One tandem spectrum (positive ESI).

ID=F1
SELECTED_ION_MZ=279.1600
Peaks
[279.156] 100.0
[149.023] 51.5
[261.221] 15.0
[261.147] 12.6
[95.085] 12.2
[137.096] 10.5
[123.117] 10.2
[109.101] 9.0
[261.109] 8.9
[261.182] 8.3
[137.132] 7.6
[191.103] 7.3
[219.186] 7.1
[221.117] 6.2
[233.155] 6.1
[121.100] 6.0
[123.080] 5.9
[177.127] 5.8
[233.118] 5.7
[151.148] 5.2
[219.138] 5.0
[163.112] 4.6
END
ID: Losses from the precursor: CH2O2 to 233.155. Small ions: 163.112 C11H15O+, 151.148 C11H19+, 137.132 C10H17+, 137.096 C9H13O+, 123.117 C9H15+, 123.080 C8H11O+, 121.100 C9H13+, 109.101 C8H13+, 95.085 C7H11+. Ranked ion formulas (unconfirmed): C13H27O4S+ 0.49. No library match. Retention 13.5 min.

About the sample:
Instrument: LTQ Velos ETD
Study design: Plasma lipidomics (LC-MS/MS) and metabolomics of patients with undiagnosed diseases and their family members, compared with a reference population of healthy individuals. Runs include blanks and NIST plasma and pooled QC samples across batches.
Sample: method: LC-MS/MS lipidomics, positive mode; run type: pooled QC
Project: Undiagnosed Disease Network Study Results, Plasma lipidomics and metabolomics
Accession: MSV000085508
